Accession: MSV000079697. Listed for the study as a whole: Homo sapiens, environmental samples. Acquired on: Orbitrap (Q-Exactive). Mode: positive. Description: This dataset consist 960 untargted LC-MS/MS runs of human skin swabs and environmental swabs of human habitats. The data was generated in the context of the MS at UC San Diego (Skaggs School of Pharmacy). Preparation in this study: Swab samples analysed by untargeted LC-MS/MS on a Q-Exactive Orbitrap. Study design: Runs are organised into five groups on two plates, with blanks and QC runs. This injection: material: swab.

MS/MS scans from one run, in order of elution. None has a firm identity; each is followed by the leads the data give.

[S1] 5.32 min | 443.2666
- VS, above 50% of base peak: 89.0602 [C4H9O2+]
- S, 20-50%: 363.3100 [C20H43O5+ (loss of SO3)], 195.1226 [C8H19O5+], 133.0860 [C6H13O3+]
- M, 5-20%: 364.3133, 177.1120 [C8H17O4+], 151.0964 [C6H15O4+], 107.0706 [C4H11O3+], 85.1017 [C6H13+]
- W, below 5%: 199.0729, 90.0634
Call: Likely CCCCCCCCCCCCOCCOCCOCCOCCOS(=O)(=O)O or a close isomer (C20H42O8S, [M+H]+). Likely class: Organic sulfuric acids and derivatives.
Possible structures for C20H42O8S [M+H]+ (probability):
- CCCCCCCCCCCCOCCOCCOCCOCCOS(=O)(=O)O 0.73
- other 0.27

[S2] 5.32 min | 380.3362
- VS, above 50% of base peak: 89.0602
- S, 20-50%: 363.3100 [C20H43O5+ (loss of NH3)], 195.1226 [C8H19O5+ (loss of C12H27N)], 133.0859
- M, 5-20%: 364.3135, 177.1120, 151.0965 [C6H15O4+], 107.0706 [C4H11O3+], 90.0634, 85.1017 [C6H13+]
Call: Likely 3,6,9,12-Tetraoxatetracosan-1-ol, CCCCCCCCCCCCOCCOCCOCCOCCO or a close isomer (C20H42O5, [M+NH4]+). Likely class: Organooxygen compounds.
Possible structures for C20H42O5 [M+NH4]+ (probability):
- 3,6,9,12-Tetraoxatetracosan-1-ol, CCCCCCCCCCCCOCCOCCOCCOCCO 0.82
- 2-[2-[2-[2-(3-methylundecoxy)ethoxy]ethoxy]ethoxy]ethanol, CCCCCCCCC(C)CCOCCOCCOCCOCCO 0.06
- other 0.12

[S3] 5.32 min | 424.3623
- VS, above 50% of base peak: 133.0860, 89.0602
- S, 20-50%: 407.3362 [C22H47O6+ (loss of NH3)]
- M, 5-20%: 408.3400, 239.1485 [C10H23O6+ (loss of C12H27N)], 177.1121, 85.1017 [C6H13+]
- W, below 5%: 257.2472, 227.2004 [C14H27O2+ (loss of C8H23NO4)], 151.0964 [C6H15O4+], 97.1016 [C7H13+], 90.0634
Call: Likely Laureth-5, CCCCCCCCCCCCOCCOCCOCCOCCOCCO or a close isomer (C22H46O6, [M+NH4]+). Likely class: Organooxygen compounds.
Possible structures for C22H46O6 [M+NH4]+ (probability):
- Laureth-5, CCCCCCCCCCCCOCCOCCOCCOCCOCCO 0.73
- other 0.27

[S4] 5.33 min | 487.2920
- VS, above 50% of base peak: 133.0859 [C6H13O3+], 89.0602 [C4H9O2+]
- M, 5-20%: 408.3377, 407.3360 [C22H47O6+ (loss of SO3)], 239.1485 [C10H23O6+], 177.1120 [C8H17O4+], 85.1017 [C6H13+]
- W, below 5%: 257.2472 [C16H33O2+], 151.0963 [C6H15O4+], 97.1016 [C7H13+], 90.0634
Call: Tentatively C12-alkyl-5-ethoxy-sulfate, CCCCCCCCCCCCOCCOCCOCCOCCOCCOS(=O)(=O)O or a related isomer (C22H46O9S, [M+H]+). Likely class: Organic sulfuric acids and derivatives.
Possible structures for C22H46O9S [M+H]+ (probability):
- C12-alkyl-5-ethoxy-sulfate, CCCCCCCCCCCCOCCOCCOCCOCCOCCOS(=O)(=O)O 0.62
- other 0.38

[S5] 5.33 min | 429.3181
- VS, above 50% of base peak: 429.3182 [C22H46NaO6+ precursor]
- M, 5-20%: 227.2001 [C14H27O2+]
- W, below 5%: 271.2260 [C16H31O3+ (loss of C6H15NaO3)], 177.1116, 133.0859, 121.0648 [C8H9O+], 113.9638, 109.1015 [C8H13+], 107.0856 [C8H11+], 95.0859 [C7H11+], 93.0702 [C7H9+], 89.0601, 87.0444 [C4H7O2+], 85.1017 [C6H13+], 81.0704 [C6H9+]
Call: Tentatively Laureth-5, CCCCCCCCCCCCOCCOCCOCCOCCOCCO or a related isomer (C22H46O6, [M+Na]+). Another ion of the same compound would help confirm this.

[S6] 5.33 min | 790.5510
- VS, above 50% of base peak: 227.2002 [C14H27O2+]
- M, 5-20%: 228.2036, 133.0859 [C6H13O3+], 89.0602 [C4H9O2+]
Call: Likely CCCCCCCCCCCC(=O)OCCOCCOCCOCCOCCOCCOCCOCCOCCOCCOCCOCCOCCO or a close isomer (C38H76O15, [M+NH4]+). Likely class: Fatty Acyls.
Possible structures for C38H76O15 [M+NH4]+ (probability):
- CCCCCCCCCCCC(=O)OCCOCCOCCOCCOCCOCCOCCOCCOCCOCCOCCOCCOCCO 0.74
- other 0.26

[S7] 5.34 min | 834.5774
- VS, above 50% of base peak: 227.2002 [C14H27O2+]
- S, 20-50%: 89.0602 [C4H9O2+]
- M, 5-20%: 228.2036, 133.0859 [C6H13O3+]
Call: Likely CCCCCCCCCCCC(=O)OCCOCCOCCOCCOCCOCCOCCOCCOCCOCCOCCOCCOCCOCCO or a close isomer (C40H80O16, [M+NH4]+). Likely class: Fatty Acyls.
Possible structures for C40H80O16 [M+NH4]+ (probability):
- CCCCCCCCCCCC(=O)OCCOCCOCCOCCOCCOCCOCCOCCOCCOCCOCCOCCOCCOCCO 0.75
- other 0.25

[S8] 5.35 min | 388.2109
- VS, above 50% of base peak: 227.2003, 163.0752 [C10H11O2+]
- S, 20-50%: 105.0350, 89.0602
- M, 5-20%: 263.2366, 228.2038, 164.0787, 133.0859, 125.0978, 119.0859 [C9H11+], 109.1014 [C8H13+], 107.0870, 97.1015 [C7H13+], 95.0860 [C7H11+], 93.0704 [C7H9+], 83.0869, 81.0704 [C6H9+]
- W, below 5%: 147.1170 [C11H15+], 123.1170 [C9H15+], 121.1013 [C9H13+], 87.0446 [C4H7O2+], 85.1018 [C6H13+]
Call: Ion formula C22H30NO5+; adduct and structure open. This scan alone may not settle the call.

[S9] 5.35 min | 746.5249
- VS, above 50% of base peak: 227.2002 [C14H27O2+]
- M, 5-20%: 228.2036, 133.0859 [C6H13O3+], 89.0602 [C4H9O2+]
Call: Likely CCCCCCCCCCCC(=O)OCCOCCOCCOCCOCCOCCOCCOCCOCCOCCOCCOCCO or a close isomer (C36H72O14, [M+NH4]+). Likely class: Fatty Acyls.
Possible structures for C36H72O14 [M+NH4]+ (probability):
- CCCCCCCCCCCC(=O)OCCOCCOCCOCCOCCOCCOCCOCCOCCOCCOCCOCCO 0.71
- other 0.29

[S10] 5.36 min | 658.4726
- VS, above 50% of base peak: 227.2003 [C14H27O2+]
- M, 5-20%: 228.2036, 133.0859 [C6H13O3+], 89.0602 [C4H9O2+]
Call: Likely CCCCCCCCCCCC(=O)OCCOCCOCCOCCOCCOCCOCCOCCOCCOCCO or a close isomer (C32H64O12, [M+NH4]+). Likely class: Fatty Acyls.
Possible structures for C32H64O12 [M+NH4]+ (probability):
- CCCCCCCCCCCC(=O)OCCOCCOCCOCCOCCOCCOCCOCCOCCOCCO 0.75
- other 0.25

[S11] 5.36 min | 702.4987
- VS, above 50% of base peak: 227.2003 [C14H27O2+]
- M, 5-20%: 228.2037, 133.0859 [C6H13O3+], 89.0602 [C4H9O2+]
Call: Likely CCCCCCCCCCCC(=O)OCCOCCOCCOCCOCCOCCOCCOCCOCCOCCOCCO or a close isomer (C34H68O13, [M+NH4]+). Likely class: Fatty Acyls.
Possible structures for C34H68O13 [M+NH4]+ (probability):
- CCCCCCCCCCCC(=O)OCCOCCOCCOCCOCCOCCOCCOCCOCCOCCOCCO 0.76
- other 0.24

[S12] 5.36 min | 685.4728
- VS, above 50% of base peak: 227.2003 [C14H27O2+]
- M, 5-20%: 228.2037, 133.0859 [C6H13O3+], 89.0602 [C4H9O2+]
Call: Likely CCCCCCCCCCCC(=O)OCCOCCOCCOCCOCCOCCOCCOCCOCCOCCOCCO or a close isomer (C34H68O13, [M+H]+). Likely class: Fatty Acyls.
Possible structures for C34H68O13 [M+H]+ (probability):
- CCCCCCCCCCCC(=O)OCCOCCOCCOCCOCCOCCOCCOCCOCCOCCOCCO 0.74
- other 0.26

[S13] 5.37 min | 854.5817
- VS, above 50% of base peak: 133.0859 [C6H13O3+], 89.0602 [C4H9O2+]
- S, 20-50%: 291.2314 [C19H31O2+], 247.2054 [C17H27O+], 87.0446 [C4H7O2+]
- M, 5-20%: 854.5827 [C43H84NO15+ precursor], 292.2349, 177.1121 [C8H17O4+], 175.0966 [C8H15O4+], 165.0908 [C10H13O2+], 149.0961 [C10H13O+], 147.0804 [C10H11O+], 131.0703 [C6H11O3+], 121.0649 [C8H9O+], 85.1017 [C6H13+]
- W, below 5%: 134.0893, 90.0635
Call: Tentatively CCCCCCCCCc1ccc(OCCOCCOCCOCCOCCOCCOCCOCCOCCOCCOCCOCCOCCOCCO)cc1 or a related isomer (C43H80O15, [M+NH4]+). Likely class: Phenol ethers.
Possible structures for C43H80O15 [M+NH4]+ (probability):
- CCCCCCCCCc1ccc(OCCOCCOCCOCCOCCOCCOCCOCCOCCOCCOCCOCCOCCOCCO)cc1 0.33
- CCC(C)CCC(CC)c1ccc(OCCOCCOCCOCCOCCOCCOCCOCCOCCOCCOCCOCCOCCOCCO)cc1 0.06
- CCCCCCC(C)(C)c1ccc(OCCOCCOCCOCCOCCOCCOCCOCCOCCOCCOCCOCCOCCOCCO)cc1 0.04
- other 0.57

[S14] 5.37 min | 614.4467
- VS, above 50% of base peak: 227.2003 [C14H27O2+]
- M, 5-20%: 228.2036, 133.0859 [C6H13O3+], 89.0602 [C4H9O2+]
Call: Tentatively CCCCCCCCCCCC(=O)OCCOCCOCCOCCOCCOCCOCCOCCOCCO or a related isomer (C30H60O11, [M+NH4]+). Likely class: Fatty Acyls.
Possible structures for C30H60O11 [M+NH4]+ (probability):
- CCCCCCCCCCCC(=O)OCCOCCOCCOCCOCCOCCOCCOCCOCCO 0.61
- other 0.39

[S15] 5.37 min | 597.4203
- VS, above 50% of base peak: 227.2003 [C14H27O2+]
- M, 5-20%: 228.2037, 133.0859 [C6H13O3+], 89.0602 [C4H9O2+]
Call: Likely CCCCCCCCCCCC(=O)OCCOCCOCCOCCOCCOCCOCCOCCOCCO or a close isomer (C30H60O11, [M+H]+). Likely class: Fatty Acyls.
Possible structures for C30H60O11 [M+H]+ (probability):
- CCCCCCCCCCCC(=O)OCCOCCOCCOCCOCCOCCOCCOCCOCCO 0.70
- other 0.30

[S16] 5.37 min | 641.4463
- VS, above 50% of base peak: 227.2003 [C14H27O2+]
- M, 5-20%: 228.2037, 133.0860 [C6H13O3+], 89.0602 [C4H9O2+]
Call: Likely CCCCCCCCCCCC(=O)OCCOCCOCCOCCOCCOCCOCCOCCOCCOCCO or a close isomer (C32H64O12, [M+H]+). Likely class: Fatty Acyls.
Possible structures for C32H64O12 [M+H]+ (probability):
- CCCCCCCCCCCC(=O)OCCOCCOCCOCCOCCOCCOCCOCCOCCOCCO 0.78
- other 0.22

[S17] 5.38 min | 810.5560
- VS, above 50% of base peak: 133.0860 [C6H13O3+], 89.0602 [C4H9O2+]
- S, 20-50%: 291.2315 [C19H31O2+], 87.0446 [C4H7O2+]
- M, 5-20%: 292.2349, 247.2054 [C17H27O+], 177.1122 [C8H17O4+], 175.0966 [C8H15O4+], 165.0910 [C10H13O2+], 149.0961 [C10H13O+], 147.0804 [C10H11O+], 131.0704 [C6H11O3+], 121.0649 [C8H9O+], 85.1017 [C6H13+]
- W, below 5%: 810.5582 [C41H80NO14+ precursor], 335.2579 [C21H35O3+], 134.0893, 90.0633
Call: Tentatively CCCCCCCCCc1ccc(OCCOCCOCCOCCOCCOCCOCCOCCOCCOCCOCCOCCOCCO)cc1 or a related isomer (C41H76O14, [M+NH4]+). Likely class: Phenol ethers.
Possible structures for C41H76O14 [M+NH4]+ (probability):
- CCCCCCCCCc1ccc(OCCOCCOCCOCCOCCOCCOCCOCCOCCOCCOCCOCCOCCO)cc1 0.23
- CCCCCCC(C)(C)c1ccc(OCCOCCOCCOCCOCCOCCOCCOCCOCCOCCOCCOCCOCCO)cc1 0.05
- CCC(C)CCC(CC)c1ccc(OCCOCCOCCOCCOCCOCCOCCOCCOCCOCCOCCOCCOCCO)cc1 0.05
- CCCCCC(C)(CC)c1ccc(OCCOCCOCCOCCOCCOCCOCCOCCOCCOCCOCCOCCOCCO)cc1 0.03
- other 0.64

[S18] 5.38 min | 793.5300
- VS, above 50% of base peak: 133.0860 [C6H13O3+], 89.0602 [C4H9O2+]
- S, 20-50%: 87.0446 [C4H7O2+]
- M, 5-20%: 291.2315 [C19H31O2+], 247.2055 [C17H27O+], 177.1122 [C8H17O4+], 175.0964 [C8H15O4+], 149.0961 [C10H13O+], 147.0804 [C10H11O+], 131.0704 [C6H11O3+], 121.0650 [C8H9O+], 85.1017 [C6H13+]
- W, below 5%: 165.0910 [C10H13O2+], 90.0635
Call: Tentatively CCCCCCCCCc1ccc(OCCOCCOCCOCCOCCOCCOCCOCCOCCOCCOCCOCCOCCO)cc1 or a related isomer (C41H76O14, [M+H]+). Likely class: Phenol ethers.
Possible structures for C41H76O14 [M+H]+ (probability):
- CCCCCCCCCc1ccc(OCCOCCOCCOCCOCCOCCOCCOCCOCCOCCOCCOCCOCCO)cc1 0.31
- CCC(C)CCC(CC)c1ccc(OCCOCCOCCOCCOCCOCCOCCOCCOCCOCCOCCOCCOCCO)cc1 0.05
- CCCCCCC(C)(C)c1ccc(OCCOCCOCCOCCOCCOCCOCCOCCOCCOCCOCCOCCOCCO)cc1 0.03
- other 0.61

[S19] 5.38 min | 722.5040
- VS, above 50% of base peak: 133.0860 [C6H13O3+], 89.0602 [C4H9O2+]
- S, 20-50%: 291.2314 [C19H31O2+], 247.2054 [C17H27O+], 177.1121 [C8H17O4+], 87.0446 [C4H7O2+]
- M, 5-20%: 722.5067 [C37H72NO12+ precursor], 705.4780 [C37H69O12+ (loss of NH3)], 335.2576 [C21H35O3+], 292.2347, 175.0967 [C8H15O4+], 165.0910 [C10H13O2+], 147.0803 [C10H11O+], 131.0703 [C6H11O3+], 121.0649 [C8H9O+], 85.1017 [C6H13+]
- W, below 5%: 248.2087, 149.0960 [C10H13O+], 134.0893, 90.0635
Call: Tentatively CCCCCCCCCc1ccc(OCCOCCOCCOCCOCCOCCOCCOCCOCCOCCOCCO)cc1 or a related isomer (C37H68O12, [M+NH4]+). Likely class: Phenol ethers.
Possible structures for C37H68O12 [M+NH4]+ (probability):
- CCCCCCCCCc1ccc(OCCOCCOCCOCCOCCOCCOCCOCCOCCOCCOCCO)cc1 0.37
- CCCCCCC(C)(C)c1ccc(OCCOCCOCCOCCOCCOCCOCCOCCOCCOCCOCCO)cc1 0.11
- CCC(C)CCC(CC)c1ccc(OCCOCCOCCOCCOCCOCCOCCOCCOCCOCCOCCO)cc1 0.06
- other 0.46
